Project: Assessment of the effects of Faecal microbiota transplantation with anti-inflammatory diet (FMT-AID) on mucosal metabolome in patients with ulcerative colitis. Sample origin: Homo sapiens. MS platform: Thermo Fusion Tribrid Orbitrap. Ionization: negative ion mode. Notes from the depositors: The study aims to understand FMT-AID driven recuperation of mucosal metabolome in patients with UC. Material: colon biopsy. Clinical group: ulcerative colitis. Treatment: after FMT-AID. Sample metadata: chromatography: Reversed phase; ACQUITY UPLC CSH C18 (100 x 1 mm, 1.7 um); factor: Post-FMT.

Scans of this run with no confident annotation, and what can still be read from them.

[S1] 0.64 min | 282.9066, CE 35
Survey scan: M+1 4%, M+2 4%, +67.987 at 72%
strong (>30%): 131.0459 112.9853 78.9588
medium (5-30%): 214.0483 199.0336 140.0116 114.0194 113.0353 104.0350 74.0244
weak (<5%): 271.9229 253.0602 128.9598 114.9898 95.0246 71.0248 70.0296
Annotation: Not annotated.

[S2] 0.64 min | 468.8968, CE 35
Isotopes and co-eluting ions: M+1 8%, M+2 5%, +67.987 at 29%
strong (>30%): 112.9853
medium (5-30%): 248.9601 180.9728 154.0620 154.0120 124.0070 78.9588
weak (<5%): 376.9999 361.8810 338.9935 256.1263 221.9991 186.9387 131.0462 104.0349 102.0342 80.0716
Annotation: Reads as salt cluster ion (C7H3O10F6Na3K-). Confidence 0.67.

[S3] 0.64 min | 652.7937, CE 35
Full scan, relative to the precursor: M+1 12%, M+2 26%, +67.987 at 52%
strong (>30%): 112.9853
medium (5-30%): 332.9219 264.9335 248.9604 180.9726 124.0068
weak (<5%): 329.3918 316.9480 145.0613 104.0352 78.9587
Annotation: Reads as inorganic or metal-containing ion. Confidence 0.80.

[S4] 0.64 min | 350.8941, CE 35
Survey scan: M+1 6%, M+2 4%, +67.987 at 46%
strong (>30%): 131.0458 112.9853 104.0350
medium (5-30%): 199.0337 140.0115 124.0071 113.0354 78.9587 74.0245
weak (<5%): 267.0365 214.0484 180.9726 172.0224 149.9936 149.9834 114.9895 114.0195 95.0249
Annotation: No annotation.

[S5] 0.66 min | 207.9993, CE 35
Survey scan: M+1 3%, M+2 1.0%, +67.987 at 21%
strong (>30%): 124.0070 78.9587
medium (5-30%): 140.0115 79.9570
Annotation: Likely Ethanolamine phosphate, NCCOP(=O)(O)O (C2H8NO4P, [M-H+HCOONa]-). This ion alone may not settle the call. Confidence 0.81.
Peak formulas, by exact mass: m/z 78.9587 O3P- metaphosphate; m/z 140.0115 C2H7NO4P- phosphoethanolamine

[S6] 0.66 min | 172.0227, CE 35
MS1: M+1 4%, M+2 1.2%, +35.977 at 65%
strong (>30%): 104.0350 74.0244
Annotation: Likely SERINE, NC(CO)C(=O)O (C3H7NO3, [M-H+HCOONa]-). Likely class: Carboxylic acids and derivatives. This ion alone may not settle the call. Confidence 0.78.
Peak formulas, by exact mass: m/z 74.0244 C2H4NO2- glycinate; m/z 104.0350 C3H6NO3-

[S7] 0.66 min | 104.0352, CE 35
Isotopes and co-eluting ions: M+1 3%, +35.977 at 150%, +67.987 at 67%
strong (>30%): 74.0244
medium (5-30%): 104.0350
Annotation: Likely SERINE, NC(CO)C(=O)O (C3H7NO3, [M-H]-). Likely class: Carboxylic acids and derivatives. A better scan would help confirm this. Confidence 0.85.
Peak formulas, by exact mass: m/z 74.0244 C2H4NO2- glycinate; m/z 104.0350 C3H6NO3- (precursor)
Chance of each structure for C3H7NO3 [M-H]-: SERINE, NC(CO)C(=O)O, p=0.85; something else, p=0.15

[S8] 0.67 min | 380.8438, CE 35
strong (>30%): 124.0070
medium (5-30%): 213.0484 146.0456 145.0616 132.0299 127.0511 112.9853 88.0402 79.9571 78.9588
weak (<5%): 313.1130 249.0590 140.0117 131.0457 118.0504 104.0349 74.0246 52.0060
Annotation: No annotation. The spectrum may be mixed.

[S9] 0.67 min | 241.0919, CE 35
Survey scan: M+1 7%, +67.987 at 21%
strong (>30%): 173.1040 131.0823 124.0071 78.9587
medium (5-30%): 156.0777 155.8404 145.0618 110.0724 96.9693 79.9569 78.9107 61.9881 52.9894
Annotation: [M-H+HCOONa]- of C6H14N4O2; a weak lead is Arginine, NC(N)=NCCCC(N)C(=O)O or something close to it. Likely class: Carboxylic acids and derivatives. This ion alone may not settle the call. Confidence 0.56.
Peak formulas, by exact mass: m/z 110.0724 C5H8N3-; m/z 131.0823 C5H11N2O2-; m/z 145.0618 C5H9N2O3-; m/z 156.0777 C6H10N3O2-; m/z 173.1040 C6H13N4O2-

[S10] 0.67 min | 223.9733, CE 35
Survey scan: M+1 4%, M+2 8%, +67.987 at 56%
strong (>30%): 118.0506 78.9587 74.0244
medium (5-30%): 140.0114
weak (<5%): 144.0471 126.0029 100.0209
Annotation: Reads as inorganic or metal-containing ion. A better scan would help confirm this. Confidence 0.78.

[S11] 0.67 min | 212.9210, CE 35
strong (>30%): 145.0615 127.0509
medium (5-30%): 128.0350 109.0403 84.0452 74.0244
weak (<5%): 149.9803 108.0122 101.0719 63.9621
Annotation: No annotation. The spectrum may be mixed.

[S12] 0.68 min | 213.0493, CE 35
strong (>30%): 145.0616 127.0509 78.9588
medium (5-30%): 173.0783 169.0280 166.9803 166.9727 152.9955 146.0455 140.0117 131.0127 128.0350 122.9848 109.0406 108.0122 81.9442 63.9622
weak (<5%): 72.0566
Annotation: Likely Glutamine, NC(=O)CCC(N)C(=O)O (C5H10N2O3, [M-H+HCOONa]-). Likely class: Carboxylic acids and derivatives. This ion alone may not settle the call. Confidence 0.83.
Peak formulas, by exact mass: m/z 109.0406 C5H5N2O-; m/z 127.0509 C5H7N2O2-; m/z 128.0350 C5H6NO3-; m/z 140.0117 C6H4O4-•; m/z 145.0616 C5H9N2O3-; m/z 146.0455 C5H8NO4-

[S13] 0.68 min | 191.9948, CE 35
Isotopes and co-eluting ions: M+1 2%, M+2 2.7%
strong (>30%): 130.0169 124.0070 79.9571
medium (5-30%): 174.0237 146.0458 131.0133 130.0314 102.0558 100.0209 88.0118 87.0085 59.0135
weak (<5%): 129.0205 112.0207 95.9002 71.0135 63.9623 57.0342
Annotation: Likely Taurine, NCCS(=O)(=O)O (C2H7NO3S, [M-H+HCOONa]-). This ion alone may not settle the call. Confidence 0.84.
Peak formulas, by exact mass: m/z 57.0342 C3H5O-; m/z 59.0135 C2H3O2-; m/z 71.0135 C3H3O2-; m/z 87.0085 C3H3O3-; m/z 124.0070 C2H6NO3S- taurine

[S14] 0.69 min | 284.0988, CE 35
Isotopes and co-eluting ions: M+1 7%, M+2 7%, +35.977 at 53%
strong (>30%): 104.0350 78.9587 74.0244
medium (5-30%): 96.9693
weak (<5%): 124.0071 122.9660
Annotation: Tentative composition C9H18NO9-. Confidence 0.60.
Peak formulas, by exact mass: m/z 74.0244 C2H4NO2-; m/z 104.0350 C3H6NO3-
Chance of each structure for C9H19NO9 [M-H]-: NC(CO)C(=O)OC(O)C(O)C(O)C(O)C(O)CO (in silico), p=0.15; something else, p=0.85

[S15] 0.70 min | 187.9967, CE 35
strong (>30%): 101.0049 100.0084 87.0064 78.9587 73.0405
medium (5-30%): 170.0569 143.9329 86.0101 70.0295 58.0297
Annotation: Unknown. The spectrum may be mixed.

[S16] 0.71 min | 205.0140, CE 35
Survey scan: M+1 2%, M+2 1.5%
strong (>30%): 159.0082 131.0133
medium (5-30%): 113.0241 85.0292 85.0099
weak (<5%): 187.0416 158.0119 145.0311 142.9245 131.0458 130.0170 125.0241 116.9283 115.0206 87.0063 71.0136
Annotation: Reads as inorganic or metal-containing ion. A better scan would help confirm this. Confidence 0.78.

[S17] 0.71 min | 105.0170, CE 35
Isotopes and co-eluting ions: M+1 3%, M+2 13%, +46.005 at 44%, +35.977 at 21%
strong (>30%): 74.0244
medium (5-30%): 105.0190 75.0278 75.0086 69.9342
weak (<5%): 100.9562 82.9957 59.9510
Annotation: Tentative composition C3H5O4-. Some main peaks are unassigned, so the spectrum may be mixed.

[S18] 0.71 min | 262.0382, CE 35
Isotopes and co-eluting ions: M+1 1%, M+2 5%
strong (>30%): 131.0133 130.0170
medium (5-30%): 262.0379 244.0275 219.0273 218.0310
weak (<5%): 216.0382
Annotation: Reads as metal adduct ion. Confidence 0.60.

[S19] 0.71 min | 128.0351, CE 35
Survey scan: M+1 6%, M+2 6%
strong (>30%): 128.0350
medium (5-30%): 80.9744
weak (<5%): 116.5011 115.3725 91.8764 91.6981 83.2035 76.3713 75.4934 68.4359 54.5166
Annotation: Tentative composition C5H6NO3-. This ion alone may not settle the call.

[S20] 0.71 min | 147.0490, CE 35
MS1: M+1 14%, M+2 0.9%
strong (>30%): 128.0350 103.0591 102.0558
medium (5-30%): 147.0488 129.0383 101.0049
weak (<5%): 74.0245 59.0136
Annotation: [M-H]- of C5H9NO4; best candidate, uncertain: glutamic acid, NC(CCC(=O)O)C(=O)O. The selected precursor is its M+1 isotope peak. Confidence 0.66.

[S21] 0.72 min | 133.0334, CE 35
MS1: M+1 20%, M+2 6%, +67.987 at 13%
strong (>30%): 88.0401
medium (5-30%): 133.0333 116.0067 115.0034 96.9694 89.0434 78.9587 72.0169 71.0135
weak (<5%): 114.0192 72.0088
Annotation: [M-H]- of C4H7NO4; probably Aspartic acid, NC(CC(=O)O)C(=O)O or a near isomer. The selected precursor is its M+1 isotope peak. Confidence 0.73.

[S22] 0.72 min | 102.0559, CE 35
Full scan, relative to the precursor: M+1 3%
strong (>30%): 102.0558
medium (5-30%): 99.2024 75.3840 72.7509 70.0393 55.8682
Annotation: The ion is C4H8NO2-. Possibly formed in the source.

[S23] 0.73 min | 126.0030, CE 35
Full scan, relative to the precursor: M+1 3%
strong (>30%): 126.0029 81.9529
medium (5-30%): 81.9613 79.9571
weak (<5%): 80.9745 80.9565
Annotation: Reads as inorganic or metal-containing ion. Confidence 0.80.

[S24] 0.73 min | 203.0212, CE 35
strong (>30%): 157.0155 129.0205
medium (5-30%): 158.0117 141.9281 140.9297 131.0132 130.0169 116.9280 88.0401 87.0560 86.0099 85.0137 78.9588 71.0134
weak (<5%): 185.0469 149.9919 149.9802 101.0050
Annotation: Mass differences fit CH2O2 to 157.0155, C2H2O3 to 129.0205. The spectrum may be mixed.

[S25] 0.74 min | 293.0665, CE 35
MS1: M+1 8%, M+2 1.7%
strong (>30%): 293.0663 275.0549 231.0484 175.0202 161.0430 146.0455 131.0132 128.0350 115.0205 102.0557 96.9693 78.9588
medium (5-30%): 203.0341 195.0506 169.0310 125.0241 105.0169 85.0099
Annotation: Mass differences fit H2O to 275.0549, C6H10O5 to 131.0132.
